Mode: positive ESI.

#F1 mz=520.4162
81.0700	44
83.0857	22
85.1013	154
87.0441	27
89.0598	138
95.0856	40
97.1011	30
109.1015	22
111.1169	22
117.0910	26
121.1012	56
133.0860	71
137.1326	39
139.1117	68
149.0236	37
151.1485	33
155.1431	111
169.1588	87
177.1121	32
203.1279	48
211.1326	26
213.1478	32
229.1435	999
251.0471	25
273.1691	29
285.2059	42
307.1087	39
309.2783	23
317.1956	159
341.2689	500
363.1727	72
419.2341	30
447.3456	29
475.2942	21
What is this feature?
Low-mass fragments fit 169.1588 C11H21O+, 155.1431 C10H19O+, 139.1117 C9H15O+, 133.0860 C6H13O3+, 121.1012 C9H13+, 89.0598 C4H9O2+, 85.1013 C6H13+. It comes off at 353 s.

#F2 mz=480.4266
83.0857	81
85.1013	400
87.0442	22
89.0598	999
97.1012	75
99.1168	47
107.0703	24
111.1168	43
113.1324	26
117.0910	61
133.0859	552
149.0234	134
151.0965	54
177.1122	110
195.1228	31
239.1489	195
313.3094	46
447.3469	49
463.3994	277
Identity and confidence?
Tentatively 2-[2-[2-[2-(2-hexadecoxyethoxy)ethoxy]ethoxy]ethoxy]ethanol, CCCCCCCCCCCCCCCCOCCOCCOCCOCCOCCO or a related isomer (C26H54O6, [M+NH4]+). It comes off at 357 s.
Ranked candidates for C26H54O6 [M+NH4]+: 2-[2-[2-[2-(2-hexadecoxyethoxy)ethoxy]ethoxy]ethoxy]ethanol, CCCCCCCCCCCCCCCCOCCOCCOCCOCCOCCO, p=0.56; other, p=0.44
Annotated peaks: 463.3994: C26H55O6+ loss of NH3; 239.1489: C10H23O6+; 151.0965: C6H15O4+; 117.0910: C6H13O2+; 111.1168: C8H15+; 99.1168: C7H15+; 97.1012: C7H13+; 85.1013: C6H13+; 83.0857: C6H11+

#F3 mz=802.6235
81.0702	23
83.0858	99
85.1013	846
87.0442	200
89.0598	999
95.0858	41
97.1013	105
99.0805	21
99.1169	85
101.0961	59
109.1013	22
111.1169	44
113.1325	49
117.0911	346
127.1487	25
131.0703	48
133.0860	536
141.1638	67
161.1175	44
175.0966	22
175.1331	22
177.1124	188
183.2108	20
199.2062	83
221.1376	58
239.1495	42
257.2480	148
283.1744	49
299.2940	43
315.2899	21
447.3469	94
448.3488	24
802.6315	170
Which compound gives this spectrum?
Tentatively CCCCCCCCCCCCCCCCCOCCOCCOCCOCCOCCOCCOCCOCCOCCOCCOCCOCCO or a related isomer (C41H84O13, [M+NH4]+). Likely class: Organooxygen compounds. It comes off at 356 s.
Annotated peaks: 802.6315: precursor; 299.2940: C19H39O2+; 283.1744: C12H27O7+; 257.2480: C16H33O2+; 239.1495: C10H23O6+; 221.1376: C10H21O5+; 199.2062: C13H27O+; 177.1124: C8H17O4+; 161.1175: C8H17O3+; 141.1638: C10H21+; 133.0860: C6H13O3+; 131.0703: C6H11O3+; 117.0911: C6H13O2+; 113.1325: C8H17+; 111.1169: C8H15+; 101.0961: C6H13O+; 99.1169: C7H15+; 97.1013: C7H13+; 95.0858: C7H11+; 89.0598: C4H9O2+; 87.0442: C4H7O2+; 85.1013: C6H13+; 83.0858: C6H11+

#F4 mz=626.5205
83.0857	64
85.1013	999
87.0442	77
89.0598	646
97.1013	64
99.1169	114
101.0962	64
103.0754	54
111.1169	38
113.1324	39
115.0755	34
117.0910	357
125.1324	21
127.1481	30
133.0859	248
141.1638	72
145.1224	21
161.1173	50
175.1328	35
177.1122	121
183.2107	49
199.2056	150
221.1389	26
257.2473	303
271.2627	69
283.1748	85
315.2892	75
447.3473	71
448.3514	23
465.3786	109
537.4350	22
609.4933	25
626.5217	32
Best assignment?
Tentatively CCCCCCCCCCCCCCCCCOCCOCCOCCOCCOCCOCCOCCOCCO or a related isomer (C33H68O9, [M+NH4]+). It comes off at 357 s.
Annotated peaks: 626.5217: precursor; 465.3786: C25H53O7+; 315.2892: C19H39O3+; 283.1748: C12H27O7+; 271.2627: C17H35O2+; 257.2473: C16H33O2+; 199.2056: C13H27O+; 183.2107: C13H27+; 161.1173: C8H17O3+; 141.1638: C10H21+; 117.0910: C6H13O2+; 103.0754: C5H11O2+; 101.0962: C6H13O+; 99.1169: C7H15+; 97.1013: C7H13+; 87.0442: C4H7O2+; 85.1013: C6H13+; 83.0857: C6H11+

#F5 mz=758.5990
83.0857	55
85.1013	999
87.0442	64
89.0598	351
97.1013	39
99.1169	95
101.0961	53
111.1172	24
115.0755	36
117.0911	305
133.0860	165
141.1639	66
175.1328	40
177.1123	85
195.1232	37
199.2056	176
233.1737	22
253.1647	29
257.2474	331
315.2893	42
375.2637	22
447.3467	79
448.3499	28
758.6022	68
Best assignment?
Tentatively CCCCCCCCCCCCCCCCCOCCOCCOCCOCCOCCOCCOCCOCCOCCOCCOCCO or a related isomer (C39H80O12, [M+NH4]+). Likely class: Organooxygen compounds. This scan alone may not settle the call. It comes off at 355 s.
Annotated peaks: 758.6022: precursor; 315.2893: C19H39O3+; 257.2474: C16H33O2+; 199.2056: C13H27O+; 177.1123: C8H17O4+; 175.1328: C9H19O3+; 141.1639: C10H21+; 133.0860: C6H13O3+; 117.0911: C6H13O2+; 101.0961: C6H13O+; 99.1169: C7H15+; 89.0598: C4H9O2+; 87.0442: C4H7O2+; 85.1013: C6H13+; 83.0857: C6H11+

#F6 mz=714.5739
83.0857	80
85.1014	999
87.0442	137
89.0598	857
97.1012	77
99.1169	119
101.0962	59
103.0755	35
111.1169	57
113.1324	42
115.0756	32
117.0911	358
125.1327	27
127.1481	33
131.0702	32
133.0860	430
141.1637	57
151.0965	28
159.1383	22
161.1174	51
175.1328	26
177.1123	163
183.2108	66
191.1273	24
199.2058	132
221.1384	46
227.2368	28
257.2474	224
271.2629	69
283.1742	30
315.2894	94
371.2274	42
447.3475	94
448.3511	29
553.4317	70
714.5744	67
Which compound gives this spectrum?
Tentatively CCCCCCCCCCCCCCCCCOCCOCCOCCOCCOCCOCCOCCOCCOCCOCCO or a related isomer (C37H76O11, [M+NH4]+). It comes off at 354 s.
Annotated peaks: 714.5744: precursor; 553.4317: C29H61O9+; 371.2274: C16H35O9+; 315.2894: C19H39O3+; 271.2629: C17H35O2+; 257.2474: C16H33O2+; 199.2058: C13H27O+; 183.2108: C13H27+; 161.1174: C8H17O3+; 141.1637: C10H21+; 117.0911: C6H13O2+; 113.1324: C8H17+; 111.1169: C8H15+; 101.0962: C6H13O+; 99.1169: C7H15+; 97.1012: C7H13+; 87.0442: C4H7O2+; 85.1014: C6H13+; 83.0857: C6H11+

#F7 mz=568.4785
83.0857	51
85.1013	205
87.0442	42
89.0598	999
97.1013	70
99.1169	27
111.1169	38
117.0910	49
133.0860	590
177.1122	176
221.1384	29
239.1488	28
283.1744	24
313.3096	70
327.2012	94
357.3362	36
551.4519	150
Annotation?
Tentatively CCCCCCCCCCCCCCCCOCCOCCOCCOCCOCCOCCOCCO or a related isomer (C30H62O8, [M+NH4]+). Likely class: Organooxygen compounds. It comes off at 358 s.
Ranked candidates for C30H62O8 [M+NH4]+: CCCCCCCCCCCCCCCCOCCOCCOCCOCCOCCOCCOCCO, p=0.70; other, p=0.30
Annotated peaks: 551.4519: C30H63O8+ loss of NH3; 327.2012: C14H31O8+; 117.0910: C6H13O2+; 97.1013: C7H13+; 87.0442: C4H7O2+; 85.1013: C6H13+; 83.0857: C6H11+

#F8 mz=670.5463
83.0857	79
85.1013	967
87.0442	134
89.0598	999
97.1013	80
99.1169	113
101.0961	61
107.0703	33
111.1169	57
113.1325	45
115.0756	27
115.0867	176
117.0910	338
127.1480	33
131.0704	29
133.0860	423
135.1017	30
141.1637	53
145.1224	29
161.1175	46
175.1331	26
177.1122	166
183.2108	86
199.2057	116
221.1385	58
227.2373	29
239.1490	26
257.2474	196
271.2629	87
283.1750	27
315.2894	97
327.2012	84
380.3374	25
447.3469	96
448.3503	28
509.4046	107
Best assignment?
C35H76NO10+; most likely C35H72O10 as [M+NH4]+. No structure assigned. It comes off at 355 s.
Ranked candidates for C35H72O10 [M+NH4]+: CCCCCCCCCCCCCCOCC(C)OCC(C)OCC(C)OCCOCCOCCOCCOCCOCCO, p=0.43; CCCCCCCCCCCCCOCC(C)OCC(C)OCC(C)OCC(C)OCCOCCOCCOCCOCCO, p=0.05; other, p=0.52
Annotated peaks: 509.4046: C27H57O8+; 327.2012: C14H31O8+; 315.2894: C19H39O3+; 271.2629: C17H35O2+; 257.2474: C16H33O2+; 199.2057: C13H27O+; 183.2108: C13H27+; 161.1175: C8H17O3+; 141.1637: C10H21+; 117.0910: C6H13O2+; 113.1325: C8H17+; 111.1169: C8H15+; 101.0961: C6H13O+; 99.1169: C7H15+; 97.1013: C7H13+; 87.0442: C4H7O2+; 85.1013: C6H13+; 83.0857: C6H11+

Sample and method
Species: Amycolatopsis
Instrument: Q-Exactive
Preparation in this study: Cell culture extracts analysed by LC-MS/MS on a Q-Exactive instrument.
Study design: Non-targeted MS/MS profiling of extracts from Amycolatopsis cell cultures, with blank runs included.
Material: cell culture extract
Method: Q-Exactive LC-MS/MS
Title: Amycolatopsis Extracts
Accession: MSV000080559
